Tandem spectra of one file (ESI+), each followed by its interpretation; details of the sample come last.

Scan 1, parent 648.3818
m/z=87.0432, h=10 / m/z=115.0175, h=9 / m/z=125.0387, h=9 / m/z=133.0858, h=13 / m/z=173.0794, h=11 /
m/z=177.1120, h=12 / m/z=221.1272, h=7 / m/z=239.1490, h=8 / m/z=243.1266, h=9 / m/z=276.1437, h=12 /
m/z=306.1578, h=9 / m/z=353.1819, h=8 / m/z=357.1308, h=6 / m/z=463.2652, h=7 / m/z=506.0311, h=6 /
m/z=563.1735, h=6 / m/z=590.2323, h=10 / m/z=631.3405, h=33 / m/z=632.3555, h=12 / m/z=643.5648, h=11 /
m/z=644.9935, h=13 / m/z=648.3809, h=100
Ion formula probably C28H58NO15+. This scan alone may not settle the call. Eluted at 3.1 min.

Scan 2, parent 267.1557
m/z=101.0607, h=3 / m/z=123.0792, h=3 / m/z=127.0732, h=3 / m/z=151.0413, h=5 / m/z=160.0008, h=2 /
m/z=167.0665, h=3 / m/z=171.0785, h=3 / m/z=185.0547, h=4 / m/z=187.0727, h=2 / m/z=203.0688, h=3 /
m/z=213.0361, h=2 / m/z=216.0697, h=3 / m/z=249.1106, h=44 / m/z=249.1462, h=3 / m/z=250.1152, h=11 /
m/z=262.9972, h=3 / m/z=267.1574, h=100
Composition C13H24NaO4+; not identified further. Eluted at 3.1 min.

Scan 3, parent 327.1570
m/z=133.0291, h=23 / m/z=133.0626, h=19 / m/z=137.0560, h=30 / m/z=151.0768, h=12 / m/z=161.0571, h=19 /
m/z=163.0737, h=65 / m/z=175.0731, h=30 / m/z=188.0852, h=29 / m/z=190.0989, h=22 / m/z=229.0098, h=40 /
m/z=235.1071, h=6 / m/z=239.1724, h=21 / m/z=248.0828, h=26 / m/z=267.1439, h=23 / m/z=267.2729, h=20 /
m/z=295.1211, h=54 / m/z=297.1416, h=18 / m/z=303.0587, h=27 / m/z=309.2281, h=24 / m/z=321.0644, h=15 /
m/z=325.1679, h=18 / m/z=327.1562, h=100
Composition C20H23O4+; not identified further. This scan alone may not settle the call. Some main peaks are unassigned, so the spectrum may be mixed. Eluted at 3.1 min.

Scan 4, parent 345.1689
m/z=122.0364, h=15, ion=C7H6O2+• / m/z=123.0771, h=12 / m/z=133.0692, h=14 / m/z=133.0866, h=26 / m/z=134.0712, h=13, ion=C9H10O+• /
m/z=137.0600, h=100, ion=C8H9O2+ / m/z=138.0666, h=14, ion=C8H10O2+• / m/z=143.0536, h=21 / m/z=145.0592, h=13 / m/z=151.0714, h=25 /
m/z=163.0750, h=55, ion=C10H11O2+ / m/z=164.0802, h=12 / m/z=176.1889, h=16 / m/z=181.0481, h=19, ion=C9H9O4+ / m/z=189.0887, h=21 /
m/z=212.0191, h=16 / m/z=218.0902, h=11 / m/z=262.1344, h=12, ion=C19H18O+• / m/z=295.1320, h=36, ion=C19H19O3+ / m/z=297.0519, h=15 /
m/z=312.8097, h=12 / m/z=327.1656, h=50
Composition C20H25O5+; not identified further. Estimated probability 1.00. Eluted at 3.1 min.
Chance of each structure: Secoisolariciresinol, COc1cc(CC(CO)C(CO)Cc2ccc(O)c(OC)c2)ccc1O as [M+H-H2O]+, p=0.25; 3,4-Divanillyltetrahydrofuran, COc1cc(CC2COCC2Cc2ccc(O)c(OC)c2)ccc1O as [M+H]+, p=0.15; other, p=0.60

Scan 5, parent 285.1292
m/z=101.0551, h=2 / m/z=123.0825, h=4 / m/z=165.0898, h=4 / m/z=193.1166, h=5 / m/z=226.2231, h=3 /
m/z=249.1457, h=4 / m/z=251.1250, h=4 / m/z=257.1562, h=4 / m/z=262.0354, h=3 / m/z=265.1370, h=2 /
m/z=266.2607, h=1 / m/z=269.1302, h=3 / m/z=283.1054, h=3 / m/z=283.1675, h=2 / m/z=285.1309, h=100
Composition C12H22NaO6+; not identified further. This ion alone may not settle the call. Eluted at 3.2 min.

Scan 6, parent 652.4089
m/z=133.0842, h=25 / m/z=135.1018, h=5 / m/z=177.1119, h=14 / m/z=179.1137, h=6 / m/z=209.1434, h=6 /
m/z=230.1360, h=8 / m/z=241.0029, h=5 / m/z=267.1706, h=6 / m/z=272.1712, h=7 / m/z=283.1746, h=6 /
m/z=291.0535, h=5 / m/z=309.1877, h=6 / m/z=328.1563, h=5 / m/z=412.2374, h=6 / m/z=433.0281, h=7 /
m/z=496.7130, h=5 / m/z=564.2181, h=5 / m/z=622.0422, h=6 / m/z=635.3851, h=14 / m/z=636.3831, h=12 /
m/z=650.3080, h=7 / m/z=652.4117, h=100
Ion formula probably C28H62NO15+. Eluted at 3.2 min.

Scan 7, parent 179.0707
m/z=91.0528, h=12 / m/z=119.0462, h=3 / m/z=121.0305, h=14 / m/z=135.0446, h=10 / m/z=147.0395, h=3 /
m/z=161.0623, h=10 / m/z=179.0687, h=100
C10H11O3+; most likely C10H10O3 as [M+H]+. No structure assigned. Eluted at 3.2 min.

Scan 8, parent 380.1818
m/z=99.0442, h=10, ion=C5H7O2+ / m/z=115.1086, h=10 / m/z=150.0691, h=8 / m/z=161.0624, h=9 / m/z=163.1154, h=10 /
m/z=181.1216, h=7, ion=C11H17O2+ / m/z=205.0975, h=10, ion=C11H13N2O2+ / m/z=213.1322, h=8 / m/z=217.1067, h=5, ion=C10H17O5+ / m/z=233.0380, h=7 /
m/z=239.1474, h=6 / m/z=243.1227, h=6, ion=C12H19O5+ / m/z=248.1383, h=100, ion=C13H18N3O2+ / m/z=249.1405, h=21 / m/z=337.1665, h=9 /
m/z=339.0602, h=8 / m/z=343.2169, h=9 / m/z=348.1710, h=6 / m/z=360.1638, h=8 / m/z=361.3393, h=6 /
m/z=362.1716, h=5, ion=C18H24N3O5+ / m/z=371.7118, h=7
Ion formula probably C18H26N3O6+. Estimated probability 0.60. Eluted at 3.2 min.

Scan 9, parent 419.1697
m/z=167.0671, h=30 / m/z=173.0602, h=41, ion=C11H9O2+ / m/z=174.0652, h=13 / m/z=190.0650, h=21 / m/z=191.0714, h=13, ion=C11H11O3+ /
m/z=205.0854, h=100, ion=C12H13O3+ / m/z=217.0854, h=44, ion=C13H13O3+ / m/z=218.0927, h=17, ion=C13H14O3+• / m/z=235.0966, h=58, ion=C13H15O4+ / m/z=236.0967, h=9 /
m/z=247.1003, h=22 / m/z=265.0763, h=9 / m/z=265.1051, h=82, ion=C14H17O5+ / m/z=266.1106, h=32 / m/z=330.1088, h=10 /
m/z=331.1071, h=9 / m/z=337.1111, h=10 / m/z=351.1289, h=9 / m/z=370.1397, h=10 / m/z=371.1519, h=12 /
m/z=383.1494, h=37, ion=C22H23O6+ / m/z=401.1647, h=38
Tentatively syringaresinol, COc1cc(C2OCC3C(c4cc(OC)c(O)c(OC)c4)OCC23)cc(OC)c1O (C22H26O8, [M+H]+). Class: Furanoid lignans. Estimated probability 0.57. Eluted at 3.2 min.
Chance of each structure for C22H26O8 [M+H]+: syringaresinol, COc1cc(C2OCC3C(c4cc(OC)c(O)c(OC)c4)OCC23)cc(OC)c1O, p=0.57; other, p=0.43

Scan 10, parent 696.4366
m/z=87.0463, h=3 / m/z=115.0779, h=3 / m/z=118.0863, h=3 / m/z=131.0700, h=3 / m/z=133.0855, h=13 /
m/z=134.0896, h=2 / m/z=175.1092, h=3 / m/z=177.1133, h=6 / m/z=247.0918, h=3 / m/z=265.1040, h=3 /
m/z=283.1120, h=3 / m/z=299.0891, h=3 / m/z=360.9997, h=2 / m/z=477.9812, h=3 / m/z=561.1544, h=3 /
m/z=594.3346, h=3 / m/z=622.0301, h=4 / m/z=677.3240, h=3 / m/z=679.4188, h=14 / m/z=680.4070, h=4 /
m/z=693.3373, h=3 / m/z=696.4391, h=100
Ion formula probably C30H66NO16+. Eluted at 3.2 min.

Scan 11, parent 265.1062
m/z=115.0498, h=8 / m/z=151.0407, h=9 / m/z=156.0553, h=5 / m/z=161.0924, h=11 / m/z=173.0586, h=36, ion=C11H9O2+ /
m/z=190.0620, h=34, ion=C11H10O3+• / m/z=191.0625, h=9 / m/z=203.0753, h=15 / m/z=205.0860, h=100, ion=C12H13O3+ / m/z=206.0884, h=39 /
m/z=209.1249, h=6 / m/z=217.0829, h=21 / m/z=223.0956, h=17, ion=C12H15O4+ / m/z=235.0955, h=13, ion=C13H15O4+ / m/z=241.0949, h=8 /
m/z=247.1004, h=5 / m/z=247.1305, h=10 / m/z=248.1046, h=7 / m/z=249.1458, h=9 / m/z=265.1046, h=44, ion=C14H17O5+ (precursor)
Composition C14H17O5+; not identified further. This scan alone may not settle the call. Estimated probability 0.94. Eluted at 3.2 min.

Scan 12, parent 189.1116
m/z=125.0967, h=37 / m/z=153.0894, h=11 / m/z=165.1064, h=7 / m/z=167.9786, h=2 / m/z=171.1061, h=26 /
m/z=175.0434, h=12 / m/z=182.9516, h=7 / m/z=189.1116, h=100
Composition C9H17O4+; not identified further. This scan alone may not settle the call. Eluted at 3.2 min.

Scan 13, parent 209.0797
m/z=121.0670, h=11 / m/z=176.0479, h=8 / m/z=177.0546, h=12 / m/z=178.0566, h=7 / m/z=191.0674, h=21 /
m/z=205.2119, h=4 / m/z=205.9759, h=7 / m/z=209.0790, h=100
C11H13O4+; most likely C11H12O4 as [M+H]+. No structure assigned. Eluted at 3.2 min.

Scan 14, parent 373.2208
m/z=89.0603, h=18, ion=C4H9O2+ / m/z=109.1041, h=5 / m/z=119.0937, h=8 / m/z=133.0889, h=16 / m/z=134.0887, h=6 /
m/z=138.0978, h=6 / m/z=145.0501, h=10, ion=C6H9O4+ / m/z=161.0627, h=6 / m/z=175.1432, h=6 / m/z=176.1492, h=6 /
m/z=179.0649, h=8 / m/z=191.1011, h=6 / m/z=193.1601, h=27 / m/z=195.1059, h=6 / m/z=195.1604, h=6 /
m/z=211.1700, h=100, ion=C13H23O2+ / m/z=212.1782, h=11 / m/z=221.1265, h=9 / m/z=261.0445, h=7 / m/z=272.1647, h=7 /
m/z=310.9825, h=6 / m/z=354.1942, h=7
C19H33O7+; most likely C19H32O7 as [M+H]+. No structure assigned. Estimated probability 0.89. Eluted at 3.3 min.

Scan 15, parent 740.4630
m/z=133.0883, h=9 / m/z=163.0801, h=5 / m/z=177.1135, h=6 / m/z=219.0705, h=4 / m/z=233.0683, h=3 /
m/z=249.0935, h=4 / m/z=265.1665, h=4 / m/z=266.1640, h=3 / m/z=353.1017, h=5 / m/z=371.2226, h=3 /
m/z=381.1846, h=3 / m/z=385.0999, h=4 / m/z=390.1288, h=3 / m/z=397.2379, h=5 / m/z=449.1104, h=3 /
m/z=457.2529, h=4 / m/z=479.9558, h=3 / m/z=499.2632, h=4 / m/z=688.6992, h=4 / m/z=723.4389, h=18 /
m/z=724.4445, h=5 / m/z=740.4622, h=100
Ion formula probably C32H70NO17+. This scan alone may not settle the call. Eluted at 3.3 min.

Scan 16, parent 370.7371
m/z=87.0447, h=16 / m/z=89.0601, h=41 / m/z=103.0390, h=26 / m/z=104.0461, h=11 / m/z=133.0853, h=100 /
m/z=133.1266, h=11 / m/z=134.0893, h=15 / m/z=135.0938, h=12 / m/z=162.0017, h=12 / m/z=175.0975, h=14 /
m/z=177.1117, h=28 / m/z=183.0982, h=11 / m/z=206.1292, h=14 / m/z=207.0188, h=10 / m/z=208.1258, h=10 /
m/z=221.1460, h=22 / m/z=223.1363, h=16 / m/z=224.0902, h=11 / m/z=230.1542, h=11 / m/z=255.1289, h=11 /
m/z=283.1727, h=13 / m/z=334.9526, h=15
Low-mass fragments fit 103.0390 C4H7O3+, 89.0601 C4H9O2+, 87.0447 C4H7O2+. Often a marker: 89.0601 (polyethylene glycol unit); isomers are possible. No confident formula. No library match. Eluted at 3.3 min.

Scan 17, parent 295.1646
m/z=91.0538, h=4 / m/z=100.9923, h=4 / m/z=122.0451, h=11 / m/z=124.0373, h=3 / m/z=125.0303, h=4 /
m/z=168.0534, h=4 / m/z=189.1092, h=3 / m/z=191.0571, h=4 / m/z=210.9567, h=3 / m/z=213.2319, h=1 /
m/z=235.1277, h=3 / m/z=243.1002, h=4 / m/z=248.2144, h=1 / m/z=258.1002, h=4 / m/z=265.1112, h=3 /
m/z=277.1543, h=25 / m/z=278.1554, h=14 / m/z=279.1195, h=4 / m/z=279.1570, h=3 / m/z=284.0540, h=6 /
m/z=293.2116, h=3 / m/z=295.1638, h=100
Ion formula probably C15H23N2O4+. This scan alone may not settle the call. Eluted at 3.3 min.

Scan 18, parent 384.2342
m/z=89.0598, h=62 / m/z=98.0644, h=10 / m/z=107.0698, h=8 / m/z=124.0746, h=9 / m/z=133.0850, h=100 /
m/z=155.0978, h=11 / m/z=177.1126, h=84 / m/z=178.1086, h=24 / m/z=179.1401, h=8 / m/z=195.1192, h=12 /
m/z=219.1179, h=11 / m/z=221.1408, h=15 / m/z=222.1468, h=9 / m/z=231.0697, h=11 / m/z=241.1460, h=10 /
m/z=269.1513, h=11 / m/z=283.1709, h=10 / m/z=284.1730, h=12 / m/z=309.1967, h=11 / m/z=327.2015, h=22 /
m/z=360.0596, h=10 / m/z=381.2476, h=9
Low-mass fragments fit 107.0698 C4H11O3+, 89.0598 C4H9O2+. Often a marker: 89.0598 (polyethylene glycol unit); isomers are possible. No confident formula. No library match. Eluted at 3.3 min.

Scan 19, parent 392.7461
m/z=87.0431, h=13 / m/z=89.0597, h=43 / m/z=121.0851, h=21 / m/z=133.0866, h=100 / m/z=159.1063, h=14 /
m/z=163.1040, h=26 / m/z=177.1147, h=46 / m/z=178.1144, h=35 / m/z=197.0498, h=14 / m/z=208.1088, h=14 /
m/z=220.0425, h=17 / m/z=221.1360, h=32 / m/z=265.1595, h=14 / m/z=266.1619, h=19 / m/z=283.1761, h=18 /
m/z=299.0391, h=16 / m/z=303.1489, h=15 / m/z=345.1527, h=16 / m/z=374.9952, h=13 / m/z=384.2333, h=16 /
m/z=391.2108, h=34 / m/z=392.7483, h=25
Low-mass fragments fit 121.0851 C5H13O3+, 89.0597 C4H9O2+, 87.0431 C4H7O2+. Often a marker: 89.0597 (polyethylene glycol unit); isomers are possible. No confident formula. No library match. Eluted at 3.4 min.

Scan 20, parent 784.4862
m/z=125.0359, h=6 / m/z=133.0857, h=31, ion=C6H13O3+ / m/z=159.0997, h=6 / m/z=177.1111, h=16, ion=C8H17O4+ / m/z=189.0084, h=5 /
m/z=221.1331, h=5, ion=C17H17+ / m/z=222.1386, h=4, ion=C17H18+• / m/z=230.0235, h=6 / m/z=239.1496, h=5, ion=C10H23O6+ / m/z=284.1727, h=5 /
m/z=353.1939, h=6, ion=C19H29O6+ / m/z=371.2303, h=5, ion=C19H33NO6+• / m/z=379.1217, h=8, ion=C15H23O11+ / m/z=400.1010, h=5 / m/z=451.2364, h=6 /
m/z=485.3488, h=5 / m/z=616.8824, h=4 / m/z=682.2000, h=5 / m/z=746.7885, h=5 / m/z=768.4610, h=7, ion=C33H70NO18+ /
m/z=780.4977, h=7 / m/z=784.4874, h=100, ion=C34H74NO18+ (precursor)
Ion formula probably C34H74NO18+. This scan alone may not settle the call. Estimated probability 0.72. Eluted at 3.4 min.

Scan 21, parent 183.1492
m/z=113.9630, h=6 / m/z=115.9848, h=5 / m/z=143.9216, h=8 / m/z=156.1370, h=100, ion=C9H18NO+ / m/z=157.1357, h=12 /
m/z=159.9669, h=25 / m/z=161.0986, h=9 / m/z=177.9716, h=10 / m/z=183.1487, h=55, ion=C10H19N2O+ (precursor)
C10H19N2O+; most likely C10H18N2O as [M+H]+. No structure assigned. This scan alone may not settle the call. Estimated probability 0.86. Eluted at 3.4 min.

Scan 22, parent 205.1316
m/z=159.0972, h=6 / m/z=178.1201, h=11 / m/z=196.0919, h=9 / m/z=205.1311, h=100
Composition C10H18N2NaO+; not identified further. This scan alone may not settle the call. Eluted at 3.4 min.

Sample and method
Organism or sample type: Homo sapiens
Acquired on: maXis
Preparation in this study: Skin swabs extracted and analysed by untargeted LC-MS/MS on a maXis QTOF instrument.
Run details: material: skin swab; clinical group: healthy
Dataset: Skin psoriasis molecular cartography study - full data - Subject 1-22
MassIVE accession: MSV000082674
